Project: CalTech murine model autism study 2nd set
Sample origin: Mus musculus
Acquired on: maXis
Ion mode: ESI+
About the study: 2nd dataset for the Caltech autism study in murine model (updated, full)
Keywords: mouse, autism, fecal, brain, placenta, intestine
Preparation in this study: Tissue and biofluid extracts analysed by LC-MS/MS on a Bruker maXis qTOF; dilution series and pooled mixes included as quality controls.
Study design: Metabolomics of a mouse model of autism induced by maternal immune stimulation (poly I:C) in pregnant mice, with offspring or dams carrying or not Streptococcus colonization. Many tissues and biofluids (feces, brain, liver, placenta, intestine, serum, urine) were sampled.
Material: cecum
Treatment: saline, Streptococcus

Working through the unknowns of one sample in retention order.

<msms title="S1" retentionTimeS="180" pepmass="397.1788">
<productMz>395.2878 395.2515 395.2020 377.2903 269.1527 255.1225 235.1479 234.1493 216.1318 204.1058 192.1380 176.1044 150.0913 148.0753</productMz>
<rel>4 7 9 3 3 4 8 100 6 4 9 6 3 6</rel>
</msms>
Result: Ion formula probably C19H29N2O5S+. A better scan would help confirm this.
Peak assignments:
- 148.0753 = C9H10NO+
- 192.1380 = C12H18NO+
- 204.1058 = C9H18NO2S+
- 234.1493 = C14H20NO2+

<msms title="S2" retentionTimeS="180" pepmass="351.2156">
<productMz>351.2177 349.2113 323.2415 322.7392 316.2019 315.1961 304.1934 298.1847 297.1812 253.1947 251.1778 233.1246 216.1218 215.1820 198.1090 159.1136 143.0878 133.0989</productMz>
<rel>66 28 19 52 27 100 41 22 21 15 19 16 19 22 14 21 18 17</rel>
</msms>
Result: Ion formula probably C20H31O5+. Some main peaks are unassigned, so the spectrum may be mixed.

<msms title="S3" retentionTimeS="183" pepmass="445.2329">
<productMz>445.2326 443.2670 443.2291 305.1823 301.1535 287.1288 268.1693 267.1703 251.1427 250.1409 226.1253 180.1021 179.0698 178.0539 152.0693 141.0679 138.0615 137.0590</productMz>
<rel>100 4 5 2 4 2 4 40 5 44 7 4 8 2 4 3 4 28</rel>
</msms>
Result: Tentatively JBIR-94, COc1cc(CCC(=O)NCCCCNC(=O)CCc2ccc(O)c(OC)c2)ccc1O (C24H32N2O6, [M+H]+). Likely class: Phenols.
Peak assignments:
- 137.0590 = C8H9O2+
- 179.0698 = C10H11O3+
- 180.1021 = C10H14NO2+
- 267.1703 = C14H23N2O3+
- 268.1693 = C18H22NO+
- 287.1288 = C17H19O4+
- 301.1535 = C17H21N2O3+
- 445.2326 = precursor
Chance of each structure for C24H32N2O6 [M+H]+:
- JBIR-94, COc1cc(CCC(=O)NCCCCNC(=O)CCc2ccc(O)c(OC)c2)ccc1O (51%)
- not listed (49%)

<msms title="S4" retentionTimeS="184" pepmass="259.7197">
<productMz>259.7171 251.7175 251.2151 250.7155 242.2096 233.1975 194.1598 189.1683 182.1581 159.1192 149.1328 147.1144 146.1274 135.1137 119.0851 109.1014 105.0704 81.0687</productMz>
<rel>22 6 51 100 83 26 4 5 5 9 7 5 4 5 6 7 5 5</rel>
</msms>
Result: Formula: undetermined. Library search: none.

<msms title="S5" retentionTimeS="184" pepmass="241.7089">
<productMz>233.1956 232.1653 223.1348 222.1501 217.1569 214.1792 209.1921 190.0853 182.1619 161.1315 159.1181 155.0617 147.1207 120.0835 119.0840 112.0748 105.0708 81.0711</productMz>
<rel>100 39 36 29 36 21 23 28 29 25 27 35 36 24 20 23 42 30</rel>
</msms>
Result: Formula: undetermined. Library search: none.

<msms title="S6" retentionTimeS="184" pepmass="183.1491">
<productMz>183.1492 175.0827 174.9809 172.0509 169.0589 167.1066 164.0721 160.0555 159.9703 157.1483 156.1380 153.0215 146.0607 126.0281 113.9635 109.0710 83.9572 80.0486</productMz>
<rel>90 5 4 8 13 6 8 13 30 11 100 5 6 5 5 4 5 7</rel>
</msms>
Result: Ion C10H19N2O+, likely [M+H]+ of C10H18N2O; structure open. A better scan would help confirm this.
Peak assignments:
- 80.0486 = C5H6N+
- 156.1380 = C9H18NO+
- 183.1492 = precursor

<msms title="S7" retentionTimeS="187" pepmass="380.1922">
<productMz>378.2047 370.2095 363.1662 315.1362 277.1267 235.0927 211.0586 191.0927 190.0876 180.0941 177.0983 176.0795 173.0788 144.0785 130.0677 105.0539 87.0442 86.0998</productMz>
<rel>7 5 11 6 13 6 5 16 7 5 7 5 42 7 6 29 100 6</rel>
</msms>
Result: Ion formula probably C16H30NO9+. Another ion of the same compound would help confirm this.
Peak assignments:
- 87.0442 = C4H7O2+
- 105.0539 = C4H9O3+
- 190.0876 = C11H12NO2+
- 191.0927 = C8H15O5+
- 277.1267 = C12H21O7+
- 363.1662 = C16H27O9+

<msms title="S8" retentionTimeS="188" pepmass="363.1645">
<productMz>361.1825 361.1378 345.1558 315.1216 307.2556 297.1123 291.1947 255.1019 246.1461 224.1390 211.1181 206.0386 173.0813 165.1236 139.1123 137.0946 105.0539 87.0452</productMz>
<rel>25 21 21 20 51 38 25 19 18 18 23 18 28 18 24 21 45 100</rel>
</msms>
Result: Tentatively CC(O)CC(=O)OC(C)CC(=O)OC(C)CC(=O)OC(C)CC(=O)O (C16H26O9, [M+H]+). Some main peaks are unassigned, so the spectrum may be mixed.

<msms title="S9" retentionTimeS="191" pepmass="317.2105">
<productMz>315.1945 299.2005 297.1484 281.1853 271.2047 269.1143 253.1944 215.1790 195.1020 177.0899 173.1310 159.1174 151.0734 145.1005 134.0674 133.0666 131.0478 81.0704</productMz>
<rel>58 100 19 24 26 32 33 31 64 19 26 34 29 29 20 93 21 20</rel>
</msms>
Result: Precursor loses H2O to 299.2005, CH2O2 to 271.2047, CH2O2 + H2O to 253.1944. By mass alone: 159.1174 C12H15+, 81.0704 C6H9+. Formula: undetermined. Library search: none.

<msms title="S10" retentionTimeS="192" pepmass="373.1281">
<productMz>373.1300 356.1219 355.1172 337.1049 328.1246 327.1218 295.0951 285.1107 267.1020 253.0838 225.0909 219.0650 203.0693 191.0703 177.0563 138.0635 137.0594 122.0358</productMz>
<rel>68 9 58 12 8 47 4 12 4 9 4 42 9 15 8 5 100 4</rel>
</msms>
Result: Ion C20H21O7+, likely [M+H]+ of C20H20O7; structure open.
Peak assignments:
- 137.0594 = C8H9O2+
- 177.0563 = C10H9O3+
- 191.0703 = C11H11O3+
- 203.0693 = C12H11O3+
- 219.0650 = C12H11O4+
- 285.1107 = C17H17O4+
- 295.0951 = C18H15O4+
- 327.1218 = C19H19O5+
- 355.1172 = C20H19O6+
- 373.1300 = precursor

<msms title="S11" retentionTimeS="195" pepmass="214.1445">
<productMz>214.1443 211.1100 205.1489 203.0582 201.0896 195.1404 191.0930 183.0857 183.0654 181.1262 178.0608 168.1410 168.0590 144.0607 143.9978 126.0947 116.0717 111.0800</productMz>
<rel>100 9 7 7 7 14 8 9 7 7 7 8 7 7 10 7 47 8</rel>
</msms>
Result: Ion formula probably C11H20NO3+.

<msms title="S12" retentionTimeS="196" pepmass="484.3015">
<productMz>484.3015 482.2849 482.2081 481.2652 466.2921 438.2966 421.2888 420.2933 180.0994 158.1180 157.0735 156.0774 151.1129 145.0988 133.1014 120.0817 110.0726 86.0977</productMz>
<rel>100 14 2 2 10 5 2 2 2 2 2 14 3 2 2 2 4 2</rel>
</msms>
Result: Precursor loses H2O to 466.2921, CH2O2 to 438.2966. Tentative formulas, best first: C24H42N3O7+ (score 0.68, explains 81%). If right, neutral C24H41N3O7, [M+H]+. Assuming C24H42N3O7+: peaks explained: 466.2921 C24H40N3O6+, 438.2966 C23H40N3O5+, 158.1180 C8H16NO2+, 156.0774 C6H10N3O2+, 151.1129 C10H15O+, 133.1014 C10H13+, 120.0817 C8H10N+, 86.0977 C5H12N+. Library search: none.

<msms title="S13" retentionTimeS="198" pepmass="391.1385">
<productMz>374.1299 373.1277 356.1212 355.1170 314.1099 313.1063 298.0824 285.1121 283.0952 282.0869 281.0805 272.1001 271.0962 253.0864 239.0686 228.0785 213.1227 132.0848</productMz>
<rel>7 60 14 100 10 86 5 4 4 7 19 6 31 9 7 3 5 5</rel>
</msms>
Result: Ion C20H23O8+, likely [M+H]+ of C20H22O8; structure open.
Peak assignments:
- 253.0864 = C16H13O3+
- 271.0962 = C16H15O4+
- 281.0805 = C17H13O4+
- 285.1121 = C17H17O4+
- 313.1063 = C18H17O5+
- 355.1170 = C20H19O6+
- 373.1277 = C20H21O7+
Chance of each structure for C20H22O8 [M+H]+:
- COc1cc(CCC(=O)O)cc(-c2cc(CCC(=O)O)cc(OC)c2O)c1O (30%)
- COc1ccc(-c2c(CCC(=O)O)cc(OC)c(OC)c2OC)c(C(=O)O)c1 (4%)
- not listed (66%)

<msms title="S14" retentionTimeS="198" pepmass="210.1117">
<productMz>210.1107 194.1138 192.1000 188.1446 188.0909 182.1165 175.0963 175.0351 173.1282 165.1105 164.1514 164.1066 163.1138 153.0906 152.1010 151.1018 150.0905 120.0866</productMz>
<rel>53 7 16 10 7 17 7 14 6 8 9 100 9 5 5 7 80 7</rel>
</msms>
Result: Precursor loses CO to 182.1165, CH2O2 to 164.1066, C2H4O2 to 150.0905. Tentative formulas, best first: C11H16NO3+ (score 0.88, explains 36%). If right, neutral C11H15NO3, [M+H]+. Assuming C11H16NO3+: peaks explained: 182.1165 C10H16NO2+, 164.1066 C10H14NO+, 153.0906 C9H13O2+, 150.0905 C9H12NO+. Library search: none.

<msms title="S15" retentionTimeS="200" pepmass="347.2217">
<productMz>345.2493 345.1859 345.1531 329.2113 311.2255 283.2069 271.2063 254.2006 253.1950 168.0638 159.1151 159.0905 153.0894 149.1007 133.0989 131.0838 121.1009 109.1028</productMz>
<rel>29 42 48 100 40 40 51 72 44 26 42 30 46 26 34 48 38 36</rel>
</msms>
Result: Precursor loses H2O to 329.2113, CH2O2 + H2O to 283.2069. Formula: undetermined. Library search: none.

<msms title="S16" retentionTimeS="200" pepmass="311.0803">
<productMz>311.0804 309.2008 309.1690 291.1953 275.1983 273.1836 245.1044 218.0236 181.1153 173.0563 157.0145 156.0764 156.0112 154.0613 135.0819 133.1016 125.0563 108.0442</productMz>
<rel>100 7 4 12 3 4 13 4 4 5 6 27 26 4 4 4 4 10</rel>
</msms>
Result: Tentatively Sulfadimethoxine, COc1cc(NS(=O)(=O)c2ccc(N)cc2)nc(OC)n1 (C12H14N4O4S, [M+H]+). Likely class: Benzene and substituted derivatives.
Peak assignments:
- 108.0442 = C6H6NO+
- 125.0563 = C2H9N2O4+
- 133.1016 = C10H13+
- 135.0819 = C9H11O+
- 154.0613 = C6H8N3O2+
- 156.0112 = C6H6NO2S+
- 156.0764 = C6H10N3O2+
- 173.0563 = C6H9N2O4+
- 218.0236 = C6H8N3O4S+
- 245.1044 = C12H13N4O2+
- 311.0804 = precursor
Chance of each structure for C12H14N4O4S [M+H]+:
- Sulfadimethoxine, COc1cc(NS(=O)(=O)c2ccc(N)cc2)nc(OC)n1 (57%)
- Sulfadoxine, COc1ncnc(NS(=O)(=O)c2ccc(N)cc2)c1OC (14%)
- sulphamoprine, COc1cc(OC)nc(NS(=O)(=O)c2ccc(N)cc2)n1 (10%)
- not listed (19%)

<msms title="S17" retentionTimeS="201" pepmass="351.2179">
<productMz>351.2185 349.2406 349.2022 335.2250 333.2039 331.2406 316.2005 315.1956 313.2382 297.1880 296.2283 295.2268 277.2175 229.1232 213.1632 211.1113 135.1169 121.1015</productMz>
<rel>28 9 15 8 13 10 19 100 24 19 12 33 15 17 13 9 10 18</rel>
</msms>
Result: Ion C20H31O5+, likely [M+H]+ of C20H30O5; structure open.
Peak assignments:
- 121.1015 = C9H13+
- 135.1169 = C10H15+
- 213.1632 = C16H21+
- 277.2175 = C18H29O2+
- 295.2268 = C18H31O3+
- 315.1956 = C20H27O3+
- 351.2185 = precursor

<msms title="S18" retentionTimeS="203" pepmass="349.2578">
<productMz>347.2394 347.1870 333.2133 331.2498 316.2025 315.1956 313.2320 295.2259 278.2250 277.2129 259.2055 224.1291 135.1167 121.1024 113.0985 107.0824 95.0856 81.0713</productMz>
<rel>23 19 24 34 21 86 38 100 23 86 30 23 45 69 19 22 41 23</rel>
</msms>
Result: Precursor loses 3 H2O to 295.2259. By mass alone: 135.1167 C10H15+, 121.1024 C9H13+, 95.0856 C7H11+, 81.0713 C6H9+. Formula: undetermined. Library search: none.

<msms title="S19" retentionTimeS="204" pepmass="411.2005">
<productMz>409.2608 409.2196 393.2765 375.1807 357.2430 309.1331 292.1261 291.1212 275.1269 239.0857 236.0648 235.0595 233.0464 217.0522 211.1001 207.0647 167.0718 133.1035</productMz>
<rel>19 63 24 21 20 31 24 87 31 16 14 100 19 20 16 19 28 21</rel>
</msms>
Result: Precursor loses 2 H2O to 375.1807. Formula: undetermined. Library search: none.

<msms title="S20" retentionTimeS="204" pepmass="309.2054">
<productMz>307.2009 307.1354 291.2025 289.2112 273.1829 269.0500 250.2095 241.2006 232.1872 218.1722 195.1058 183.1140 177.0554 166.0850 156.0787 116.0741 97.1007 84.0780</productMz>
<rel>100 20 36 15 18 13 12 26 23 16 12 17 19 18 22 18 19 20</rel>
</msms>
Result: Ion formula probably C18H29O4+. A better scan would help confirm this. Some main peaks are unassigned, so the spectrum may be mixed.

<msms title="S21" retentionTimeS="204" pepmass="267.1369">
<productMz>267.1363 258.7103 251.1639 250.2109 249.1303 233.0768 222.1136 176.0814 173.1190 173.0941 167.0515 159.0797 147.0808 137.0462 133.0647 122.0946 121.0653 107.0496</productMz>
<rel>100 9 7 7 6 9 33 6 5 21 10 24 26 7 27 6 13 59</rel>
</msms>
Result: Ion formula probably C18H19O2+.
Peak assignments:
- 107.0496 = C7H7O+
- 121.0653 = C8H9O+
- 133.0647 = C9H9O+
- 147.0808 = C10H11O+
- 159.0797 = C11H11O+
- 267.1363 = precursor
Chance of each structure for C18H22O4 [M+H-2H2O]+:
- Enterodiol, OCC(Cc1cccc(O)c1)C(CO)Cc1cccc(O)c1 (19%)
- not listed (81%)

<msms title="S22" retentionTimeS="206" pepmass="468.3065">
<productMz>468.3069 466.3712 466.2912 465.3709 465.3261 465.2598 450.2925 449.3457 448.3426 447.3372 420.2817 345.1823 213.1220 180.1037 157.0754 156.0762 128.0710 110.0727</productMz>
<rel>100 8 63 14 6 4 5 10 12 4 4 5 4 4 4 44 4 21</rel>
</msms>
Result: Ion formula probably C24H42N3O6+.

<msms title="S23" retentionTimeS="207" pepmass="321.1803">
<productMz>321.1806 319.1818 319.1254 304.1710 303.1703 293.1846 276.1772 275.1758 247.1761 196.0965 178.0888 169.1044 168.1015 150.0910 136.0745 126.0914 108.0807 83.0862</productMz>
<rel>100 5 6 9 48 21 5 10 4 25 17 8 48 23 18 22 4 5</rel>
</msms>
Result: Ion C17H25N2O4+, likely [M+H]+ of C17H24N2O4; structure open.
Peak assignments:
- 83.0862 = C6H11+
- 108.0807 = C7H10N+
- 126.0914 = C7H12NO+
- 150.0910 = C9H12NO+
- 168.1015 = C9H14NO2+
- 196.0965 = C10H14NO3+
- 275.1758 = C16H23N2O2+
- 293.1846 = C16H25N2O3+
- 303.1703 = C17H23N2O3+
- 321.1806 = precursor

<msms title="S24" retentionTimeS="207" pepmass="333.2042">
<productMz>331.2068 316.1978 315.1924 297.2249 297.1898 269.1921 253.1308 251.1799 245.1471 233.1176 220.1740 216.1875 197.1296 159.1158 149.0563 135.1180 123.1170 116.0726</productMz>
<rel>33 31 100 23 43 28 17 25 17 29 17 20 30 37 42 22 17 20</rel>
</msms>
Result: Precursor loses H2O to 315.1924. By mass alone: 135.1180 C10H15+, 123.1170 C9H15+. Formula: undetermined. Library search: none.

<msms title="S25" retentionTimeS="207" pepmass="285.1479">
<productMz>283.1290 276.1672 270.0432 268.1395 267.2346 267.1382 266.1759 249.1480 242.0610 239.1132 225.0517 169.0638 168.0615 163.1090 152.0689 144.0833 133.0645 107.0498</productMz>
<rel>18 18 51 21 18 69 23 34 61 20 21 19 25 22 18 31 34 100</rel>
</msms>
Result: Ion formula probably C18H21O3+.
